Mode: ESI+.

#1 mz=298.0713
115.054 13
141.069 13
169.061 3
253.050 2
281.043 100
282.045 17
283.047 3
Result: Losses from the precursor: NH3 to 281.043. By mass alone: 115.054 C9H7+. tR 12.5 min.

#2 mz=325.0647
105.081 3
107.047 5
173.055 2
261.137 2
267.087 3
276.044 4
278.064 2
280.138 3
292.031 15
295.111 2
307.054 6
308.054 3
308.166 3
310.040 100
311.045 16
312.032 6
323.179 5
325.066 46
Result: Formula candidates: C11H14N2NaO8+ (63% of fragment height); C17H13N2O3S+ (67% of fragment height); C14H14FN2O4S+ (73% of fragment height). tR 12.1 min.

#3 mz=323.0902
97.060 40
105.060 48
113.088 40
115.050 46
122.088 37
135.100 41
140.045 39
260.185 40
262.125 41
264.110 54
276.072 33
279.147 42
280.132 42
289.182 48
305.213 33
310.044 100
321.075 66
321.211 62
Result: Tentative composition C19H15O5+. This ion alone may not settle the call. Some main peaks are unassigned, so the spectrum may be mixed. tR 12.2 min.

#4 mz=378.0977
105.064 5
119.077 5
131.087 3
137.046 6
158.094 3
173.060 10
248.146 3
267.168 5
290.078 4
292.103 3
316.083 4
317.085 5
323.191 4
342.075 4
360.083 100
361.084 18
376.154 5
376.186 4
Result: Losses from the precursor: H2O to 360.083. Formula candidates: C13H20N3O8S+ (65% of fragment height). tR 12.4 min.

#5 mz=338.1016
105.068 4 C8H9+
115.052 2
117.067 3
154.059 2
258.094 4
265.079 5
266.081 16 C16H12NO3+ loss of C3H4O2
267.086 6
274.082 3
277.085 7 C18H13O3+ loss of CH3NO2
295.118 3
297.035 3
313.139 3
320.093 12 C19H14NO4+ loss of H2O
321.079 4
323.080 8
336.267 4
338.103 100 C19H16NO5+ precursor
Result: Tentative composition C19H16NO5+. tR 11.9 min.

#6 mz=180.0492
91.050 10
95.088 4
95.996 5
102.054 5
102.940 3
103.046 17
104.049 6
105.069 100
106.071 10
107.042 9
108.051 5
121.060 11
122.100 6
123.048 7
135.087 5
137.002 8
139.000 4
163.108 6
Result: By mass alone: 102.054 C4H8NO2+. Formula candidates: C9H10NOS+ (29% of fragment height). tR 11.9 min.

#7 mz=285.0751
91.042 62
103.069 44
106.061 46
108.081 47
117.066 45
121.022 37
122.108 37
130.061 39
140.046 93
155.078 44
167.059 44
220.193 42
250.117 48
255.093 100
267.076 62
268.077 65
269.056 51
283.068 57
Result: By mass alone: 108.081 C7H10N+. tR 12.1 min.

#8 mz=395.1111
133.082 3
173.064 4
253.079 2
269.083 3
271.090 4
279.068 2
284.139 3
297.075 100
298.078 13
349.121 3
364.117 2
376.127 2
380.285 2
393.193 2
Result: Formula candidates: C19H19F3N2O2P+ (76% of fragment height). tR 12.3 min.

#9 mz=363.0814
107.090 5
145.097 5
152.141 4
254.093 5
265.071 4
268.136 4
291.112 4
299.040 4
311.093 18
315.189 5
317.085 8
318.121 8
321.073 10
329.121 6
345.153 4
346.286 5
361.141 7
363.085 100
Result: Tentative composition C19H16NaO6+. This ion alone may not settle the call. tR 12.2 min.

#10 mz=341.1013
115.052 3
253.082 6
254.088 2
266.059 5
277.086 100 C18H13O3+ loss of CH2O2 + H2O
278.090 20
279.090 2
281.078 7 C17H13O4+ loss of C2H4O2
295.092 5
299.092 13 C17H15O5+ loss of C2H2O
300.099 4
323.090 18 C19H15O5+ loss of H2O
324.105 5
341.100 5 C19H17O6+ precursor
Result: Tentative composition C19H17O6+. tR 12.2 min.
Ranked candidates for C19H16O6 [M+H]+: ochracenomicin A, CC1CC(=O)C2(O)C3=C(C=CC2(O)C1)C(=O)c1c(O)cccc1C3=O, p=0.12 | not listed, p=0.88

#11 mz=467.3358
91.048 7
95.081 25
105.066 13
107.081 9
109.101 9 C8H13+
143.083 7 C11H11+
283.206 8
359.272 21
360.273 10
377.280 83 C27H37O+ loss of H10O5
378.289 20
395.292 78 C27H39O2+ loss of H8O4
396.296 23
413.303 100 C27H41O3+ loss of 3 H2O
414.305 35
431.314 87 C27H43O4+ loss of 2 H2O
432.320 21
449.327 15 C27H45O5+ loss of H2O
Result: C27H47O6+; most likely C27H46O6 as [M+H]+. No structure assigned. Likely class: Steroids and steroid derivatives. tR 12.3 min.

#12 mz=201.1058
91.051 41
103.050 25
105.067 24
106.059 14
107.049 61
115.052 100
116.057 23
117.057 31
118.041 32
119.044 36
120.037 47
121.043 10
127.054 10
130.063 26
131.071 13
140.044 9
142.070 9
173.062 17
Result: Unassigned. tR 11.9 min.

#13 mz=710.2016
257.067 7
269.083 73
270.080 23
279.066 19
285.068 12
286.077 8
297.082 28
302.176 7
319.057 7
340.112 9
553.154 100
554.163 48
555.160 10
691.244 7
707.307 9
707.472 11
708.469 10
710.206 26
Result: Formula candidates: C42H32NO10+ (82% of fragment height). tR 12.5 min.

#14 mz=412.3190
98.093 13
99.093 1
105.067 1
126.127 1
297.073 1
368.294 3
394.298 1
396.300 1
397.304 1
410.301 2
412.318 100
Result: Ion formula C27H42NO2+; adduct and structure open. tR 12.2 min.

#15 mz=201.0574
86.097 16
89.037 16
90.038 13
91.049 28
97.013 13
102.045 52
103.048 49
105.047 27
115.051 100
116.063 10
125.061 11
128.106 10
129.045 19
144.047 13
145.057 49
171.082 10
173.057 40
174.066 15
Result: By mass alone: 125.061 C7H9O2+, 103.048 C3H7N2O2+. tR 12.4 min.

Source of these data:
Organism or sample type: Bacteria (unidentified marine isolate)
Instrument: micrOTOF-Q II
Material: bacterial culture extract
Insecticidal activity class: B
Method: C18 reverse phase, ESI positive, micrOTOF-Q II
Extract: ethyl acetate
Medium: A1 liquid medium
Data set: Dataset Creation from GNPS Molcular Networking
Keywords: Marine, Bacteria
Repository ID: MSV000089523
